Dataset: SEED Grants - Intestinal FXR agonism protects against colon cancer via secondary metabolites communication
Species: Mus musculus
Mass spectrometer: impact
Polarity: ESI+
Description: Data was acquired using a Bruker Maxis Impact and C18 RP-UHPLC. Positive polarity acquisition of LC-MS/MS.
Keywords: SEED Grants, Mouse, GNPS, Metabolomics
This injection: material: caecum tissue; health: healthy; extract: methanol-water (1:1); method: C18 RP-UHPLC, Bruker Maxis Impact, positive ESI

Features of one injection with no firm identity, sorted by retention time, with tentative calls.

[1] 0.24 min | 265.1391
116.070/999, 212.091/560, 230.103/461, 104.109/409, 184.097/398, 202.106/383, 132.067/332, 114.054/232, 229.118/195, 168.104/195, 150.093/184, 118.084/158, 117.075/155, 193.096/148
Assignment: Fragment formulas: 230.103 C10H16NO5+, 229.118 C10H17N2O4+, 212.091 C10H14NO4+, 184.097 C9H14NO3+, 116.070 C5H10NO2+, 114.054 C5H8NO2+. C10H21N2O6+; most likely C10H20N2O6 as [M+H]+. No structure assigned.
Possible structures for C10H20N2O6 [M+H]+ (probability): 0.05 NC(CCCNCC(=O)C(O)C(O)CO)C(=O)O (in silico); 0.05 NC(CCCNCC1(O)OCC(O)C1O)C(=O)O; 0.90 not listed

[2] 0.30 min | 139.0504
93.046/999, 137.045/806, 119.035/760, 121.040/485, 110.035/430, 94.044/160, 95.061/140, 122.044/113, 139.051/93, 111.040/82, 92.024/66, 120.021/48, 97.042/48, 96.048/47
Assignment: Composition C6H7N2O2+; not identified further. A better scan would help confirm this.

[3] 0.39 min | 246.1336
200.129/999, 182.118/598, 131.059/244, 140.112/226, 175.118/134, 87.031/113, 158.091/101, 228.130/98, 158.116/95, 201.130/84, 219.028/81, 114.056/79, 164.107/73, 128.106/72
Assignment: C11H20NO5+; most likely C11H19NO5 as [M+H]+. No structure assigned.

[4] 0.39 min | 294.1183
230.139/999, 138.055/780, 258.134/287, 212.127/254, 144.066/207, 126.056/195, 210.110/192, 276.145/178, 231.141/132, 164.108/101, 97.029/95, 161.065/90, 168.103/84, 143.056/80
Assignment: Composition C11H20NO8+; not identified further. A better scan would help confirm this.

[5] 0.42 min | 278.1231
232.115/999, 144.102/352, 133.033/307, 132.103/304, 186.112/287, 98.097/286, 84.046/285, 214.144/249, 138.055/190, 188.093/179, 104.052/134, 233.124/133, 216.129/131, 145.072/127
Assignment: Fragment formulas: 186.112 C9H16NO3+, 144.102 C7H14NO2+, 138.055 C7H8NO2+, 98.097 C6H12N+. Ion formula probably C11H20NO7+.

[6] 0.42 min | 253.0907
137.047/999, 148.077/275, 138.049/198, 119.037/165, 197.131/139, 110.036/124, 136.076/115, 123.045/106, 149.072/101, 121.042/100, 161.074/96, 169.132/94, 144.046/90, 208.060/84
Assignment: No confident match or formula.

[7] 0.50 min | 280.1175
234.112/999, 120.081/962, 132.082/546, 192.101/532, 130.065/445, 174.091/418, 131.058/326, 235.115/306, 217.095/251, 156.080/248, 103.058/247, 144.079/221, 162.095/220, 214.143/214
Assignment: C14H18NO5+; most likely C14H17NO5 as [M+H]+. No structure assigned. A better scan would help confirm this.

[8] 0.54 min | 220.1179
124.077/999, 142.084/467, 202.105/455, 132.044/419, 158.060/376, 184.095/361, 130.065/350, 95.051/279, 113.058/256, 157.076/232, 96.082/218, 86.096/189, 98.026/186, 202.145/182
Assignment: Ion formula probably C9H18NO5+. A better scan would help confirm this.

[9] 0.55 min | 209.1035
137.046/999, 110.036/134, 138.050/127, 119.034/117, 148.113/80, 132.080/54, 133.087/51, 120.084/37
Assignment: C9H13N4O2+; most likely C9H12N4O2 as [M+H]+. No structure assigned. A better scan would help confirm this.

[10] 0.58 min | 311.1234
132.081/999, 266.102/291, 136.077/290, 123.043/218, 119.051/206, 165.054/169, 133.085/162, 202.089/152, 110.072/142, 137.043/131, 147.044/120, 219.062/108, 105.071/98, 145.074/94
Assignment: Assigned ions: 266.102 C13H16NO5+, 132.081 C9H10N+. Tentatively Glutamyltyrosine, NC(CCC(=O)NC(Cc1ccc(O)cc1)C(=O)O)C(=O)O or a related isomer (C14H18N2O6, [M+H]+).
Possible structures for C14H18N2O6 [M+H]+ (probability): 0.24 Glutamyltyrosine, NC(CCC(=O)NC(Cc1ccc(O)cc1)C(=O)O)C(=O)O; 0.04 tyrosylglutamic acid, NC(Cc1ccc(O)cc1)C(=O)NC(CCC(=O)O)C(=O)O; 0.03 alpha-Glutamyl-Tyrosine, NC(CCC(=O)O)C(=O)NC(Cc1ccc(O)cc1)C(=O)O; 0.69 not listed

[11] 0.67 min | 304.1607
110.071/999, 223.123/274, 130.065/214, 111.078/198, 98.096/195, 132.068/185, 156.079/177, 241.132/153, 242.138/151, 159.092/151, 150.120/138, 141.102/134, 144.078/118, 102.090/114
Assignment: Low-mass fragments fit 159.092 C10H11N2+, 110.071 C5H8N3+, 98.096 C6H12N+. Often a marker: 159.092 (tryptophan immonium), 110.071 (histidine immonium); isomers are possible.

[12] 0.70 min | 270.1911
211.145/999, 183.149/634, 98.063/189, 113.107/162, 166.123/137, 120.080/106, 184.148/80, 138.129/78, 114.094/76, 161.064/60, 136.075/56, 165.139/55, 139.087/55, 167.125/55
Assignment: Main product ions: 211.145 C11H19N2O2+, 183.149 C10H19N2O+. Tentatively cyclo(L-Leu-Arg), CC(C)CC1NC(=O)C(CCCNC(=N)N)NC1=O or a related isomer (C12H23N5O2, [M+H]+).
Possible structures for C12H23N5O2 [M+H]+ (probability): 0.57 cyclo(L-Leu-Arg), CC(C)CC1NC(=O)C(CCCNC(=N)N)NC1=O; 0.05 CCC(C)C1NC(=O)C(CCCNC(=N)N)NC1=O (in silico); 0.38 not listed

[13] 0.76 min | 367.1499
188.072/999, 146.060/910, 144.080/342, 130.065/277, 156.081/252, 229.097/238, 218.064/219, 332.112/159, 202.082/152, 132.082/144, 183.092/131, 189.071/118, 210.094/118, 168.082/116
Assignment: Composition C17H23N2O7+; not identified further. A better scan would help confirm this.

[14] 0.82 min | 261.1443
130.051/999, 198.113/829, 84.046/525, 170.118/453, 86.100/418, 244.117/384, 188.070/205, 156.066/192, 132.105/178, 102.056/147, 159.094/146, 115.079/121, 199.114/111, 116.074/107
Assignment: Assigned ions: 244.117 C11H18NO5+, 198.113 C10H16NO3+, 170.118 C9H16NO2+. Composition C11H21N2O5+; not identified further.

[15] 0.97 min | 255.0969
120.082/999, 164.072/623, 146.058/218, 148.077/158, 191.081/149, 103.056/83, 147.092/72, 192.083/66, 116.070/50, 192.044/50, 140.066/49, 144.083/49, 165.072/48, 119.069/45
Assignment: Ion formula probably C11H15N2O5+. Another ion of the same compound would help confirm this.

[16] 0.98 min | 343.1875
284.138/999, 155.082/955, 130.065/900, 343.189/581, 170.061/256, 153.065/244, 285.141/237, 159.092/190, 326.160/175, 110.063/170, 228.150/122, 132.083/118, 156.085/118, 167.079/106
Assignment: Fragment formulas: 155.082 C7H11N2O2+, 130.065 C9H8N+. C17H23N6O2+; most likely C17H22N6O2 as [M+H]+. No structure assigned.

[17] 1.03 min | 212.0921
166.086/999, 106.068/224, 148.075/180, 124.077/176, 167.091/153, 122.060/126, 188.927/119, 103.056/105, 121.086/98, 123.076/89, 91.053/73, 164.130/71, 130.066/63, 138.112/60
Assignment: Main product ions: 166.086 C9H12NO2+, 148.075 C9H10NO+, 130.066 C9H8N+, 122.060 C7H8NO+, 91.053 C7H7+. Ion formula probably C10H14NO4+.

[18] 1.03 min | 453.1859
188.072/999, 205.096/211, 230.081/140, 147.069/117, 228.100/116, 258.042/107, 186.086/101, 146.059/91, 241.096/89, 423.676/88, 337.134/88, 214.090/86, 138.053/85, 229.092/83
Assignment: Unknown.

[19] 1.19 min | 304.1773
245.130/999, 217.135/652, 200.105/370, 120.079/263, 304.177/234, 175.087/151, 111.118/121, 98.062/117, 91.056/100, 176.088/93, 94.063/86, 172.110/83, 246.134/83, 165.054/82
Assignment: Ion formula probably C15H22N5O2+. A better scan would help confirm this.

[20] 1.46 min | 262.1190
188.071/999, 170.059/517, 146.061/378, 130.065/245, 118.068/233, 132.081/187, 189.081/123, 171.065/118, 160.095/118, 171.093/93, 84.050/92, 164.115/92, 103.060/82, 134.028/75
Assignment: Fragment formulas: 188.071 C11H10NO2+, 146.061 C9H8NO+, 130.065 C9H8N+. Likely Glycyl-tryptophan, NCC(=O)NC(Cc1c[nH]c2ccccc12)C(=O)O or a close isomer (C13H15N3O3, [M+H]+).
Possible structures for C13H15N3O3 [M+H]+ (probability): 0.70 Glycyl-tryptophan, NCC(=O)NC(Cc1c[nH]c2ccccc12)C(=O)O; 0.03 3-(1H-indol-3-yl)-2-(methylcarbamoylamino)propanoic acid, CNC(=O)NC(Cc1c[nH]c2ccccc12)C(=O)O; 0.27 not listed

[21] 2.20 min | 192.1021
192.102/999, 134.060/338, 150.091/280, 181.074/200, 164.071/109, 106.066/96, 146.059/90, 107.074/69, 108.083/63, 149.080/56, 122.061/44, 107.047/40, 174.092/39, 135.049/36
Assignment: Composition C11H14NO2+; not identified further. A better scan would help confirm this.

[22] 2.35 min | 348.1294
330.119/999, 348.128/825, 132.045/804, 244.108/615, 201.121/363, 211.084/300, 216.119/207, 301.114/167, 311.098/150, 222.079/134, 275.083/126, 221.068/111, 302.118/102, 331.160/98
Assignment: Neutral losses: H2O to 330.119.

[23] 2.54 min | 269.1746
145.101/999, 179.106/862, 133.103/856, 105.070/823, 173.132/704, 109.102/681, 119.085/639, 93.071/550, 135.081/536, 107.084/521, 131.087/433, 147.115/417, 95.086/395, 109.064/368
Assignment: Ion formula probably C15H25O4+. A better scan would help confirm this.

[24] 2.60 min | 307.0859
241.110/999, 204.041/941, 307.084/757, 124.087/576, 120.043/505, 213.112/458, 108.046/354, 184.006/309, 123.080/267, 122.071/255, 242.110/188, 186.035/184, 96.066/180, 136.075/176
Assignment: Low-mass fragments fit 122.071 C6H8N3+.

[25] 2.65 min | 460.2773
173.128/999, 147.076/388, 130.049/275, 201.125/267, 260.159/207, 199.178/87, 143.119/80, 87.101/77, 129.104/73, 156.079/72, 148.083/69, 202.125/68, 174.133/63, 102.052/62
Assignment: Ion formula probably C20H38N5O7+. A better scan would help confirm this.

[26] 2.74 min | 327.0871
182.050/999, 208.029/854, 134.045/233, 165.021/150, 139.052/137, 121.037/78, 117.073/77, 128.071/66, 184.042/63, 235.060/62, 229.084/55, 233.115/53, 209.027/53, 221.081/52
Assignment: Peaks explained: 233.115 C10H13N6O+, 229.084 C10H9N6O+, 208.029 C7H6N5OS+, 182.050 C6H8N5S+, 165.021 C5H9O4S+, 128.071 C6H10NO2+. C11H15N6O4S+; most likely C11H14N6O4S as [M+H]+. No structure assigned.
Possible structures for C11H14N6O4S [M+H]+ (probability): 0.50 CSc1nc(NC(=O)NC(C(=O)O)C(C)O)c2[nH]cnc2n1; 0.50 not listed

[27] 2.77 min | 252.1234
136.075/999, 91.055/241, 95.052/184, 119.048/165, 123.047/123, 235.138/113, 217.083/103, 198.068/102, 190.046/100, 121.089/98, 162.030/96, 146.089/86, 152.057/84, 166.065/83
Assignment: Composition C13H18NO4+; not identified further.

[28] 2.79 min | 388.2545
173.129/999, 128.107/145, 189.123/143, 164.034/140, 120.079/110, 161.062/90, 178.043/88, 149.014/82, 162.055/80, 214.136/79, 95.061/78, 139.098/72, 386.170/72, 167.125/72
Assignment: Low-mass fragments fit 139.098 C6H11N4+, 128.107 C7H14NO+, 95.061 C5H7N2+.

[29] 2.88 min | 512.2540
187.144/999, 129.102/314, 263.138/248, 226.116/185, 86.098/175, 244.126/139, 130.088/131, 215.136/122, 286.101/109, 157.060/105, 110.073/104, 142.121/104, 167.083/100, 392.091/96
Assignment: Low-mass fragments fit 157.060 C6H9N2O3+, 129.102 C6H13N2O+.
